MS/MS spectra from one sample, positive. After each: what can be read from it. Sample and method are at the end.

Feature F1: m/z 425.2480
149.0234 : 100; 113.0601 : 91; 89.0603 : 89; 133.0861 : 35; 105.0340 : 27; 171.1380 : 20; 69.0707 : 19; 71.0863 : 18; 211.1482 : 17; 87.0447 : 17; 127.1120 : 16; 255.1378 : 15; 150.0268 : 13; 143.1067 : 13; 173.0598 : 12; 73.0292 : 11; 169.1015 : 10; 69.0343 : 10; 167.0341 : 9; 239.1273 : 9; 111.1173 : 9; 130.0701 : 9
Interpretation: Fragments with one fitting formula: 111.1173 C8H15+, 89.0603 C4H9O2+, 87.0447 C4H7O2+, 73.0292 C3H5O2+, 71.0863 C5H11+, 69.0707 C5H9+. Often a marker: 89.0603 (polyethylene glycol unit); isomers are possible. Formula: undetermined. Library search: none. It comes off at 824 s.

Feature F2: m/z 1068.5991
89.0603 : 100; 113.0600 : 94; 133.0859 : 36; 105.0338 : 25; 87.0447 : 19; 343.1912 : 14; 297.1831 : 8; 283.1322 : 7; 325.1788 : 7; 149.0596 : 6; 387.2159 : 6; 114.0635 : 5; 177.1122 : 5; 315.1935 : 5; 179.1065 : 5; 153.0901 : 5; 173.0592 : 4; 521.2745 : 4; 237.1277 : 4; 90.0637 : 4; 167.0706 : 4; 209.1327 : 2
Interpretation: Fragments with one fitting formula: 89.0603 C4H9O2+, 87.0447 C4H7O2+. Often a marker: 89.0603 (polyethylene glycol unit); isomers are possible. Formula: undetermined. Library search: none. It comes off at 825 s.

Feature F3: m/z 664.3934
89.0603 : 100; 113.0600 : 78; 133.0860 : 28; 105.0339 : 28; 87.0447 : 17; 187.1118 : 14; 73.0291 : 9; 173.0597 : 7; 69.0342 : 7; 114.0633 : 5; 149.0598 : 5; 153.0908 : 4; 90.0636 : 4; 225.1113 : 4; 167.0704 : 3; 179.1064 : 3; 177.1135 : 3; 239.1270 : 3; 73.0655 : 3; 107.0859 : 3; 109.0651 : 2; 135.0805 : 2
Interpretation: Fragments with one fitting formula: 89.0603 C4H9O2+, 87.0447 C4H7O2+, 73.0291 C3H5O2+. Often a marker: 89.0603 (polyethylene glycol unit); isomers are possible. Formula candidates: C32H58NO13+ 0.14. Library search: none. It comes off at 825 s.

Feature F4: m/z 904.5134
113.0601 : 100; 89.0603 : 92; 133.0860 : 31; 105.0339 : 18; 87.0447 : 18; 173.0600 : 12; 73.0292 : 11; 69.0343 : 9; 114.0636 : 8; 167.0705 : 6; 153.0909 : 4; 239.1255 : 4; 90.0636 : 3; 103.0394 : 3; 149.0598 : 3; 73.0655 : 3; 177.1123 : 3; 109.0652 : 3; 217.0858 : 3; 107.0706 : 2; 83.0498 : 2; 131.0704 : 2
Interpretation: Fragments with one fitting formula: 89.0603 C4H9O2+, 87.0447 C4H7O2+, 73.0292 C3H5O2+. Often a marker: 89.0603 (polyethylene glycol unit); isomers are possible. Formula: undetermined. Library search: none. It comes off at 825 s.

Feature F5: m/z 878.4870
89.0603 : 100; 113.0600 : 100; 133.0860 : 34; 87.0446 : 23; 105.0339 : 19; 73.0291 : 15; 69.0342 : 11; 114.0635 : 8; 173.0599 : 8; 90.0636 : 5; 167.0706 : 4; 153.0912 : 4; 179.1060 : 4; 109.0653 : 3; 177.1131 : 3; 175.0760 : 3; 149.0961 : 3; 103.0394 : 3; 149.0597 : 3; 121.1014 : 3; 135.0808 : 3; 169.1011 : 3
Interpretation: Fragments with one fitting formula: 89.0603 C4H9O2+, 87.0446 C4H7O2+, 73.0291 C3H5O2+. Often a marker: 89.0603 (polyethylene glycol unit); isomers are possible. Formula: undetermined. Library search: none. It comes off at 826 s.

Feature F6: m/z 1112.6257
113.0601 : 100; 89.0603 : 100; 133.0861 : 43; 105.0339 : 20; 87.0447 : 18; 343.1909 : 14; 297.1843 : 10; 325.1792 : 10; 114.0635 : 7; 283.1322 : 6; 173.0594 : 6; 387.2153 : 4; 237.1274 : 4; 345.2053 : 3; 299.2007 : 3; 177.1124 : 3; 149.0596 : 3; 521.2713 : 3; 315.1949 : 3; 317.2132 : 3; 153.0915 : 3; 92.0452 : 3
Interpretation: Fragments with one fitting formula: 89.0603 C4H9O2+, 87.0447 C4H7O2+. Often a marker: 89.0603 (polyethylene glycol unit); isomers are possible. Formula: undetermined. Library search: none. It comes off at 826 s.

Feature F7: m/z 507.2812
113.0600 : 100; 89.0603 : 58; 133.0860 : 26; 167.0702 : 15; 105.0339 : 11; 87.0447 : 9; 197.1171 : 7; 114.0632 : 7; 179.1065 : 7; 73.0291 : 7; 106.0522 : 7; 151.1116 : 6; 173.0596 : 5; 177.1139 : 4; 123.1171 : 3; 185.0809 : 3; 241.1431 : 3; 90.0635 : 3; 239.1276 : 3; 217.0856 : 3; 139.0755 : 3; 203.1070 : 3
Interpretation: Fragments with one fitting formula: 89.0603 C4H9O2+, 87.0447 C4H7O2+, 73.0291 C3H5O2+. Often a marker: 89.0603 (polyethylene glycol unit); isomers are possible. Formula candidates: C24H43O11+ 0.39. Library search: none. It comes off at 828 s.

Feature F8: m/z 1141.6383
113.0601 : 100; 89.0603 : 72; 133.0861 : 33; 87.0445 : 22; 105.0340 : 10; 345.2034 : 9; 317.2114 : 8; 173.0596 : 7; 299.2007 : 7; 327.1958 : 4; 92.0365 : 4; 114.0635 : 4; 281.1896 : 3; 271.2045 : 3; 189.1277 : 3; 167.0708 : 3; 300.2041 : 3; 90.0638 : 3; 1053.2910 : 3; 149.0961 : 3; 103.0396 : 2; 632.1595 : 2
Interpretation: Fragments with one fitting formula: 89.0603 C4H9O2+, 87.0445 C4H7O2+. Often a marker: 89.0603 (polyethylene glycol unit); isomers are possible. Formula: undetermined. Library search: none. It comes off at 828 s.

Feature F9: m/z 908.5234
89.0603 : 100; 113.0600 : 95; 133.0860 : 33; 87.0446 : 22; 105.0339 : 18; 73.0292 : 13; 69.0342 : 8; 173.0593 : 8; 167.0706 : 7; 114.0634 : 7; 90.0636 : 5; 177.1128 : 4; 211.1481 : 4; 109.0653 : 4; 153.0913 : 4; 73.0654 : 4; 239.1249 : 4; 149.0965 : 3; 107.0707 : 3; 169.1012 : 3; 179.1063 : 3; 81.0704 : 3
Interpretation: Fragments with one fitting formula: 89.0603 C4H9O2+, 87.0446 C4H7O2+, 73.0292 C3H5O2+. Often a marker: 89.0603 (polyethylene glycol unit); isomers are possible. Formula: undetermined. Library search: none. It comes off at 828 s.

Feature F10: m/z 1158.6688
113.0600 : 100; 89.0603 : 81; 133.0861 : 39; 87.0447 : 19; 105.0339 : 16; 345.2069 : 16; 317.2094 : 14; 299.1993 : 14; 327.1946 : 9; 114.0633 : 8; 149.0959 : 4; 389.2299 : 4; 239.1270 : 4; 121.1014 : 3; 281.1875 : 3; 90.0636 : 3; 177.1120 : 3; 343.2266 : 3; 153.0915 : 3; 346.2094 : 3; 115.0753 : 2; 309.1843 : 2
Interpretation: Fragments with one fitting formula: 89.0603 C4H9O2+, 87.0447 C4H7O2+. Often a marker: 89.0603 (polyethylene glycol unit); isomers are possible. Formula: undetermined. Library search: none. It comes off at 828 s.

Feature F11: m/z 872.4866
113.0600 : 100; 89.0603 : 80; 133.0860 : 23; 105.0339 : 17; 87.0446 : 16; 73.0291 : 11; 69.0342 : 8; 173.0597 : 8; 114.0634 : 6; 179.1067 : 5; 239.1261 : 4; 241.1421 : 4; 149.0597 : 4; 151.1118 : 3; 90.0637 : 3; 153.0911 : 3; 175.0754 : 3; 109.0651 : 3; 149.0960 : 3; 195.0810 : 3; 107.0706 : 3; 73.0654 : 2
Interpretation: Fragments with one fitting formula: 89.0603 C4H9O2+, 87.0446 C4H7O2+, 73.0291 C3H5O2+. Often a marker: 89.0603 (polyethylene glycol unit); isomers are possible. Formula: undetermined. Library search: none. It comes off at 829 s.

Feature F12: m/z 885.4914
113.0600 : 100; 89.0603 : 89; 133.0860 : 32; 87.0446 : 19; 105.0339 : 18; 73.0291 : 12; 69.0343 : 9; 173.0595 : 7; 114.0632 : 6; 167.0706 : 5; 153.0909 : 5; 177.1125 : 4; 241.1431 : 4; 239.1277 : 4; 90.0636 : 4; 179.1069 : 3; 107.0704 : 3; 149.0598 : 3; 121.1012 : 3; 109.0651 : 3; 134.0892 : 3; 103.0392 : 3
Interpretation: Fragments with one fitting formula: 89.0603 C4H9O2+, 87.0446 C4H7O2+, 73.0291 C3H5O2+. Often a marker: 89.0603 (polyethylene glycol unit); isomers are possible. Formula: undetermined. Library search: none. It comes off at 829 s.

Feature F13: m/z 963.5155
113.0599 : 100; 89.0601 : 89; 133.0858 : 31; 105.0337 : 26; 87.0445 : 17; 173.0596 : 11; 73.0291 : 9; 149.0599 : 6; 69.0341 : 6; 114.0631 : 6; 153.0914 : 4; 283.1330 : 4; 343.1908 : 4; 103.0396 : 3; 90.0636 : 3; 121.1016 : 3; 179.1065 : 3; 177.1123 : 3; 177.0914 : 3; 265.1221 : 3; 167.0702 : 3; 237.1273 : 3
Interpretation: Fragments with one fitting formula: 89.0601 C4H9O2+, 87.0445 C4H7O2+, 73.0291 C3H5O2+. Often a marker: 89.0601 (polyethylene glycol unit); isomers are possible. Formula: undetermined. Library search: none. It comes off at 831 s.

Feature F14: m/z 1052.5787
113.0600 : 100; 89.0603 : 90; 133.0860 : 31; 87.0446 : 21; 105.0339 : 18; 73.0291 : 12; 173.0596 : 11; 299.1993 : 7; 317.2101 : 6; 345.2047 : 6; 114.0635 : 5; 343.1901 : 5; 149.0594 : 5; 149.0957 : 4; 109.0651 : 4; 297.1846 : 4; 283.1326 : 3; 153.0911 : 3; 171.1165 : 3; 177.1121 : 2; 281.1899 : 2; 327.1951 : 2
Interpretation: Fragments with one fitting formula: 89.0603 C4H9O2+, 87.0446 C4H7O2+, 73.0291 C3H5O2+. Often a marker: 89.0603 (polyethylene glycol unit); isomers are possible. Formula: undetermined. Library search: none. It comes off at 832 s.

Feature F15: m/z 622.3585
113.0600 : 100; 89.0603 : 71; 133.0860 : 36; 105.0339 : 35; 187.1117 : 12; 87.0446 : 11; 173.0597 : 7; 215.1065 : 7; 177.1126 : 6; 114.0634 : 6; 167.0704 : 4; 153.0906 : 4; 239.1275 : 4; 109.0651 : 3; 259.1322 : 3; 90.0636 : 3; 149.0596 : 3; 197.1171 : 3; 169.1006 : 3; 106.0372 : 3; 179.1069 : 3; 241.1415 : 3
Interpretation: Fragments with one fitting formula: 89.0603 C4H9O2+, 87.0446 C4H7O2+. Often a marker: 89.0603 (polyethylene glycol unit); isomers are possible. Formula candidates: C33H52NO10+ 0.31. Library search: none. It comes off at 832 s.

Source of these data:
Source: Theonella swinhoei
Mass spectrometer: Q Exactive
Strain: yellow chemotype
Study: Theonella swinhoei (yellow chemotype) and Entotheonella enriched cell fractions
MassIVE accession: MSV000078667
